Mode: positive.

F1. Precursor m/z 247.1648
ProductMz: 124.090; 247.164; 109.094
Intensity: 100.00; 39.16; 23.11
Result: Tentative composition C12H19N6+. This scan alone may not settle the call. Much of the strong signal is not assigned to this ion. RT 5.4 min.

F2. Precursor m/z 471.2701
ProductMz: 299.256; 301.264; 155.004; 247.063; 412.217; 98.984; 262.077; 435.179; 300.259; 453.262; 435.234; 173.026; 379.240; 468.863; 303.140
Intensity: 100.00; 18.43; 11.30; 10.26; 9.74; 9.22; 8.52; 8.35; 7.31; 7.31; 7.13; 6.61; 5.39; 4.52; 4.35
assignment: C18H35O3+ (C3H9O6P lost); -; -; -; -; H4O4P+; -; -; -; C21H42O8P+ (H2O lost); -; -; -; -; -
Result: Probably LPG 15:0, C21H43O9P, as [M+H]+. (p = 0.77). RT 5.6 min.

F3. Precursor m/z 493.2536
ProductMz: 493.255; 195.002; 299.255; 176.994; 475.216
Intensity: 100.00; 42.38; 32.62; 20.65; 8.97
assignment: C21H43NaO9P+ (precursor); C3H9NaO6P+; C18H35O3+ (C3H8NaO6P lost); -; -
Result: Probably LPG 15:0, C21H43O9P, as [M+Na]+. (p = 0.81). RT 5.6 min.

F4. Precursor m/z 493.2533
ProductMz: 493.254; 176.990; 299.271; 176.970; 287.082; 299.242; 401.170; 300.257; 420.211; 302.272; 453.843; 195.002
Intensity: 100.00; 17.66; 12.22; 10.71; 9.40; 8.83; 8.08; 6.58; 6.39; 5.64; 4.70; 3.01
assignment: C21H43NaO9P+ (precursor); -; -; -; -; -; -; -; -; -; -; C3H9NaO6P+
Result: Tentatively the lipid LPG 15:0 (C21H43O9P, [M+Na]+). This scan alone may not settle the call. (p = 0.67). RT 5.6 min.

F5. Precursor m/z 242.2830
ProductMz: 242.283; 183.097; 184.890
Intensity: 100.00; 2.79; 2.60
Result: Ion formula C16H36N+; adduct and structure open. This scan alone may not settle the call. RT 6.1 min.

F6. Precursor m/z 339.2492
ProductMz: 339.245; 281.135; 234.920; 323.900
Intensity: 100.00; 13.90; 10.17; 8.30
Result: Tentative composition C18H36NaO4+. RT 6.8 min.

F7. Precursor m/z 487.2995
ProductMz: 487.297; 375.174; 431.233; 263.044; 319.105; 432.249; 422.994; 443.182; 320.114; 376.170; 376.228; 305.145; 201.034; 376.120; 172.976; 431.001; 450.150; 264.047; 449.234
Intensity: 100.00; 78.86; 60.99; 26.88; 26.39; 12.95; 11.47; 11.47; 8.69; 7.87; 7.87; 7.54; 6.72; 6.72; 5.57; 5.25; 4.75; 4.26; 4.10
assignment: C29H44O4P+ (precursor); C21H28O4P+ (C8H16 lost); C25H36O4P+ (C4H8 lost); C13H12O4P+; C17H20O4P+ (C12H24 lost); -; -; -; -; -; -; -; -; -; -; -; -; -; -
Result: [M+H]+ of C29H43O4P; best candidate, uncertain: CC(C)(C)c1cc2c(c(C(C)(C)C)c1)OP(=O)(O)Oc1c(cc(C(C)(C)C)cc1C(C)(C)C)C2. Likely class: Organic phosphoric acids and derivatives. (p = 0.50). RT 6.9 min.
Structure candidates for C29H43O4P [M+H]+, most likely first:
- CC(C)(C)c1cc2c(c(C(C)(C)C)c1)OP(=O)(O)Oc1c(cc(C(C)(C)C)cc1C(C)(C)C)C2 0.50
- CC(C)(C)c1ccc2c(C(C)(C)C)c1Cc1c(C(C)(C)C)ccc(c1C(C)(C)C)OP(=O)(O)O2 0.04
- COP1(=O)Oc2c(cc(C(C)(C)C)cc2C(C)(C)C)-c2cc(C(C)(C)C)cc(C(C)(C)C)c2O1 0.04
- CC(C)(C)c1cc2c(c(C(C)(C)C)c1)Cc1c(cc(C(C)(C)C)cc1C(C)(C)C)OP(=O)(O)O2 0.04
- none of these 0.38

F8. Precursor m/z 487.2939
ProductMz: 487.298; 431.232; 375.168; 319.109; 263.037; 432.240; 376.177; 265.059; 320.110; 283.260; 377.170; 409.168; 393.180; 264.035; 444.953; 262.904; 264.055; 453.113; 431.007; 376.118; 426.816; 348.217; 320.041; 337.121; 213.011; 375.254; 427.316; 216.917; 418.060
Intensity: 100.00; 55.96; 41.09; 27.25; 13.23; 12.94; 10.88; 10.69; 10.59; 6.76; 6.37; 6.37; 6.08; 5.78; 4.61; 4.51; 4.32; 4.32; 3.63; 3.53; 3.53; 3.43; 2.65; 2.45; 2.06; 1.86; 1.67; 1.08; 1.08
assignment: C29H44O4P+ (precursor); C25H36O4P+ (C4H8 lost); C21H28O4P+ (C8H16 lost); C17H20O4P+ (C12H24 lost); -; -; -; C13H14O4P+; -; -; -; -; -; -; -; -; -; -; -; -; -; -; -; -; -; -; -; -; -
Result: [M+H]+ of C29H43O4P; best candidate, uncertain: CC(C)(C)c1cc2c(c(C(C)(C)C)c1)OP(=O)(O)Oc1c(cc(C(C)(C)C)cc1C(C)(C)C)C2. Likely class: Organic phosphoric acids and derivatives. (p = 0.52). RT 6.9 min.
Structure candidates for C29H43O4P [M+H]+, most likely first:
- CC(C)(C)c1cc2c(c(C(C)(C)C)c1)OP(=O)(O)Oc1c(cc(C(C)(C)C)cc1C(C)(C)C)C2 0.52
- COP1(=O)Oc2c(cc(C(C)(C)C)cc2C(C)(C)C)-c2cc(C(C)(C)C)cc(C(C)(C)C)c2O1 0.03
- CC(C)(C)c1cc(C(C)(C)C)c2cc1Cc1cc(c(C(C)(C)C)cc1C(C)(C)C)OP(=O)(O)O2 0.03
- none of these 0.42

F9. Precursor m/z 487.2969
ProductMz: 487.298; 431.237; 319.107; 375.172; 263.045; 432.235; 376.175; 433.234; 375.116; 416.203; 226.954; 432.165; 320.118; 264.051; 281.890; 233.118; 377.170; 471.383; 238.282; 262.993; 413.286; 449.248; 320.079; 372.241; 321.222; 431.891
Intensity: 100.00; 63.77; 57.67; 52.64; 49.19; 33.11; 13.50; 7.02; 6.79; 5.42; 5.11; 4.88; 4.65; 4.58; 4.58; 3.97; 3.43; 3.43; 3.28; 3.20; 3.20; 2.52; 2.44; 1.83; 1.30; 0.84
assignment: C29H44O4P+ (precursor); C25H36O4P+ (C4H8 lost); C17H20O4P+ (C12H24 lost); C21H28O4P+ (C8H16 lost); C13H12O4P+; -; -; -; -; -; -; -; -; -; -; -; -; -; -; -; -; -; -; -; -; -
Result: [M+H]+ of C29H43O4P; best candidate, uncertain: CC(C)(C)c1cc2c(c(C(C)(C)C)c1)OP(=O)(O)Oc1c(cc(C(C)(C)C)cc1C(C)(C)C)C2. Likely class: Organic phosphoric acids and derivatives. (p = 0.55). RT 6.9 min.
Structure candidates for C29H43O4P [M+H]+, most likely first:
- CC(C)(C)c1cc2c(c(C(C)(C)C)c1)OP(=O)(O)Oc1c(cc(C(C)(C)C)cc1C(C)(C)C)C2 0.55
- COP1(=O)Oc2c(cc(C(C)(C)C)cc2C(C)(C)C)-c2cc(C(C)(C)C)cc(C(C)(C)C)c2O1 0.03
- CC(C)(C)c1cc(C(C)(C)C)c2cc1Cc1cc(c(C(C)(C)C)cc1C(C)(C)C)OP(=O)(O)O2 0.03
- none of these 0.39

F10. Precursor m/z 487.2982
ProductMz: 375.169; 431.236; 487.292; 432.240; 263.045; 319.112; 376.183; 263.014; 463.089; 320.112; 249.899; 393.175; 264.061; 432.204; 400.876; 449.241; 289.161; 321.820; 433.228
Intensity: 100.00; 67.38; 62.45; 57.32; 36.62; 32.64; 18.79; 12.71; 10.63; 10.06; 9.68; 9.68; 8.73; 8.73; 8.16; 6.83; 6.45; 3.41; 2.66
assignment: C21H28O4P+ (C8H16 lost); C25H36O4P+ (C4H8 lost); C29H44O4P+ (precursor); -; -; -; -; -; -; -; -; -; -; -; -; -; -; -; -
Result: Tentative composition C29H44O4P+. This scan alone may not settle the call. (p = 0.77). RT 6.9 min.
Structure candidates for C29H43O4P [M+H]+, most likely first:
- CC(C)(C)c1cc2c(c(C(C)(C)C)c1)OP(=O)(O)Oc1c(cc(C(C)(C)C)cc1C(C)(C)C)C2 0.31
- none of these 0.69

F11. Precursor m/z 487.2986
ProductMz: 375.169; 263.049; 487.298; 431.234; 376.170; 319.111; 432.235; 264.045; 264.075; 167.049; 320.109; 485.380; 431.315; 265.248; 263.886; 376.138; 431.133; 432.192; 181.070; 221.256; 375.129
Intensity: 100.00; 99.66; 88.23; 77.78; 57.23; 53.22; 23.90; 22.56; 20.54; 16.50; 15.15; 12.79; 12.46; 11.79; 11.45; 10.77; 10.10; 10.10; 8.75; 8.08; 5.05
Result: Tentative composition C29H44O4P+. This scan alone may not settle the call. RT 6.9 min.

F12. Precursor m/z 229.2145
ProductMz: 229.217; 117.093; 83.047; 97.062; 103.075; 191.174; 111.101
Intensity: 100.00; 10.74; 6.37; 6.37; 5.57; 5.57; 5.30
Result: Tentative composition C14H29O2+. RT 7.0 min.

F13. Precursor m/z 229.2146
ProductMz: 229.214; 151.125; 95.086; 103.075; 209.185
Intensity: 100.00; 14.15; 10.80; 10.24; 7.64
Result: Tentative composition C14H29O2+. RT 7.0 min.

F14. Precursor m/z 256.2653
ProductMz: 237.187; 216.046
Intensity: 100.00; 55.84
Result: Tentative composition C16H34NO+. This scan alone may not settle the call. RT 7.1 min.

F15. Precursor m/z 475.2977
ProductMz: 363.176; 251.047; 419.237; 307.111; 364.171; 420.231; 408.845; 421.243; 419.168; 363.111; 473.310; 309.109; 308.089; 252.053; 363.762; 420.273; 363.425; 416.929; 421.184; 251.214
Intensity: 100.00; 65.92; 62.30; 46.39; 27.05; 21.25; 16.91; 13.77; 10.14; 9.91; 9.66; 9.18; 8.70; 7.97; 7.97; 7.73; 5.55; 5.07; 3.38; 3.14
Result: Tentative composition C28H44O4P+. This scan alone may not settle the call. RT 7.1 min.

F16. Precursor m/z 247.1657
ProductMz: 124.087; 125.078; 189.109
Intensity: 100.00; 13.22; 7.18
assignment: C6H10N3+ (C6H9N3 lost); -; -
Result: Ion formula C12H19N6+; adduct and structure open. This scan alone may not settle the call. (p = 0.96). RT 7.1 min.

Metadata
Organism or sample type: Staphylococcus aureus
Acquired on: maXis
Study design: Staphylococcus aureus isolates were obtained from patients with atopic dermatitis, from lesional and nonlesional skin sites. Extracts were analysed by LC-MS/MS to profile the metabolites of the isolates.
Extract: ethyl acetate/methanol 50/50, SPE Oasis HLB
Material: bacterial isolate extract
Clinical group: atopic dermatitis
Title: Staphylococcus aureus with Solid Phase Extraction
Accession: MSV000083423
